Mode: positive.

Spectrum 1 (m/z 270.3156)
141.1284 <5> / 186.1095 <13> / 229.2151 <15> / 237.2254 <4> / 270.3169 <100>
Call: Composition C18H40N+; not identified further. RT 7.8 min.

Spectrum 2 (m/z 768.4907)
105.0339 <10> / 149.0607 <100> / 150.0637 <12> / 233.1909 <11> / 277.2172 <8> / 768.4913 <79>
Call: Ion C41H70NO12+, likely [M+NH4]+ of C41H66O12; structure open. Likely class: Benzene and substituted derivatives. (p = 0.89). RT 7.8 min.
Peak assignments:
m/z 768.4913 C41H70NO12+ precursor
m/z 277.2172 C18H29O2+
m/z 233.1909 C16H25O+
m/z 149.0607 C9H9O2+
m/z 105.0339 C7H5O+
Structure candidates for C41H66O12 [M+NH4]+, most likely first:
CCCCCCCCc1ccc(OCCOCCOCCOCCOCCOCCOCCOCCOCCOCCOC(=O)c2ccccc2)cc1, p=0.46
CC(C)(C)CC(C)(C)c1ccc(OCCOCCOCCOCCOCCOCCOCCOCCOCCOCCOC(=O)c2ccccc2)cc1 (in silico), p=0.07
none of these, p=0.47

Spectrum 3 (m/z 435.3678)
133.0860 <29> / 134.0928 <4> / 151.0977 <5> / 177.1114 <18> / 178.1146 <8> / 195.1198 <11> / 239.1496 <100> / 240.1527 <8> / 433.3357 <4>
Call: [M+H]+ of C24H50O6; a weak lead is CCCCCCCCCCCCCCOCCOCCOCCOCCOCCO or something close to it. (p = 0.51). RT 7.8 min.
Peak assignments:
m/z 239.1496 C10H23O6+
Structure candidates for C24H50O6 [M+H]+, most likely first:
CCCCCCCCCCCCCCOCCOCCOCCOCCOCCO, p=0.51
none of these, p=0.49

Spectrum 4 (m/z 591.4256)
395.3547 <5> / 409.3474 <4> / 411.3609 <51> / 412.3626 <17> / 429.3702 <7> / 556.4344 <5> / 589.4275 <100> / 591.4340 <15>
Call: Ion C35H59O7+, likely [M+H]+ of C35H58O7; structure open. Much of the strong signal is not assigned to this ion. RT 7.8 min.

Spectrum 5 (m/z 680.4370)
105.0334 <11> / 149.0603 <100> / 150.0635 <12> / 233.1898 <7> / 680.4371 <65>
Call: Tentatively CCCCCCCCc1ccc(OCCOCCOCCOCCOCCOCCOCCOCCOC(=O)c2ccccc2)cc1 (C37H58O10, [M+NH4]+). (p = 0.68). RT 7.9 min.
Peak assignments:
m/z 680.4371 C37H62NO10+ precursor
m/z 233.1898 C16H25O+
m/z 149.0603 C9H9O2+
m/z 105.0334 C7H5O+
Structure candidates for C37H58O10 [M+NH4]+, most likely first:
CCCCCCCCc1ccc(OCCOCCOCCOCCOCCOCCOCCOCCOC(=O)c2ccccc2)cc1, p=0.68
none of these, p=0.32

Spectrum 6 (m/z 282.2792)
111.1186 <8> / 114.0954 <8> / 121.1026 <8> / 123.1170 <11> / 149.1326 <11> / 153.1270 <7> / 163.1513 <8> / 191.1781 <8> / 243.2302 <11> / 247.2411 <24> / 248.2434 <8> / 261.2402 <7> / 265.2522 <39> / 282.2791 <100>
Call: Ion C18H36NO+, likely [M+H]+ of C18H35NO; structure open. (p = 0.90). RT 7.9 min.
Peak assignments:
m/z 282.2791 C18H36NO+ precursor
m/z 265.2522 C18H33O+ (NH3 lost)
m/z 247.2411 C18H31+ (H2O + NH3 lost)
m/z 153.1270 C10H17O+
m/z 149.1326 C11H17+
m/z 123.1170 C9H15+

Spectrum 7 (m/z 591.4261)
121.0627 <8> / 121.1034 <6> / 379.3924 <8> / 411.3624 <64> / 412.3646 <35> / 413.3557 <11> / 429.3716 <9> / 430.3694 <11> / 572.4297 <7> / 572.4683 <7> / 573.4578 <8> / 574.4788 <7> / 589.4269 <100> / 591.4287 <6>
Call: Tentative composition C35H59O7+. Much of the strong signal is not assigned to this ion. RT 8.0 min.

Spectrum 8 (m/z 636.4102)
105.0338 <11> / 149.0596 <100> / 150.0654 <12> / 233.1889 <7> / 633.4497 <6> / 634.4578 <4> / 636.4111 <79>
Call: Ion C35H58NO9+, likely [M+NH4]+ of C35H54O9; structure open. (p = 0.86). RT 8.0 min.
Peak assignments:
m/z 636.4111 C35H58NO9+ precursor
m/z 233.1889 C16H25O+
m/z 149.0596 C9H9O2+
m/z 105.0338 C7H5O+
Structure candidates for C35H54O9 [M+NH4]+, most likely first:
CC(C)(C)CC(C)(C)c1ccc(OCCOCCOCCOCCOCCOCCOCCOC(=O)c2ccccc2)cc1 (in silico), p=0.17
CCCCCCCCc1ccc(OCCOCCOCCOCCOCCOCCOCCOC(=O)c2ccccc2)cc1, p=0.04
none of these, p=0.79

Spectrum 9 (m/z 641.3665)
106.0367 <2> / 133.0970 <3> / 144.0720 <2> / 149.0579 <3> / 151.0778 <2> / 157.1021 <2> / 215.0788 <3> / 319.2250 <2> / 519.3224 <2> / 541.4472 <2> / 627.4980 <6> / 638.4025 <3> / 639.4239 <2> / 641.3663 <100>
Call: Tentative composition C35H54NaO9+. Another ion of the same compound would help confirm this. RT 8.2 min.

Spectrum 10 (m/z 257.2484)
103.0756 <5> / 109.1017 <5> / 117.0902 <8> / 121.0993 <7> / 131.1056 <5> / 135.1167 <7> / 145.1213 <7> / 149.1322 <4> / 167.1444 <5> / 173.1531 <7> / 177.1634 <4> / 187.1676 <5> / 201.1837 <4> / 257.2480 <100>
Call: Ion C16H33O2+, likely [M+H]+ of C16H32O2; structure open. RT 8.7 min.

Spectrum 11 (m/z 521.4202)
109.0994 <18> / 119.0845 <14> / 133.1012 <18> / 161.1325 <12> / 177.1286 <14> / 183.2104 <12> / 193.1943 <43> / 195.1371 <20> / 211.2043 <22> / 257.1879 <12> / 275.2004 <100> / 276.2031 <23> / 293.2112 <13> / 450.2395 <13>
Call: By mass alone: 161.1325 C12H17+, 133.1012 C10H13+. RT 8.7 min.

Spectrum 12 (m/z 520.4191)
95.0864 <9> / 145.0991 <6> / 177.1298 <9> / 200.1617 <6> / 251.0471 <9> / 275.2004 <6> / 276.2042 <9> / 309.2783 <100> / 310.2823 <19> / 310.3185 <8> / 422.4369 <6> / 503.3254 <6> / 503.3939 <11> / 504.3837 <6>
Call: Precursor loses NH3 to 503.3939. By mass alone: 95.0864 C7H11+. RT 8.8 min.

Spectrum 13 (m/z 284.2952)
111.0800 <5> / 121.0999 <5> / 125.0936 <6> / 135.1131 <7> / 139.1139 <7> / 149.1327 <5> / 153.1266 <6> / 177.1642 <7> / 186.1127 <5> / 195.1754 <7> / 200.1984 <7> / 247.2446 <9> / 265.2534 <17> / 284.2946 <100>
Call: Composition C18H38NO+; not identified further. This scan alone may not settle the call. RT 8.9 min.

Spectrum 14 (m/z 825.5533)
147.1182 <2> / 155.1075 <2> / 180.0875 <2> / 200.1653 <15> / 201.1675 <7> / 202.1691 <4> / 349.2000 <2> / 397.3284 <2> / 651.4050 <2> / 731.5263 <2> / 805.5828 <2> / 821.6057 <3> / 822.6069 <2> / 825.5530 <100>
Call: By mass alone: 155.1075 C9H15O2+. RT 8.9 min.

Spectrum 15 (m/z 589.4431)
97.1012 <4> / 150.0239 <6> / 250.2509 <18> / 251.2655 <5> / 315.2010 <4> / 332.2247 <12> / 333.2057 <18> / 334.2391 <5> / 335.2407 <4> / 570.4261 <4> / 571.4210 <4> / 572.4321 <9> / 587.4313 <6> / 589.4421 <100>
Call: Tentative composition C34H62NaO6+. This scan alone may not settle the call. RT 9.6 min.

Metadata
Organism: Cyanobacteria
Mass spectrometer: maXis
Data set: Cyanobacteria Plate 32 33 34
Repository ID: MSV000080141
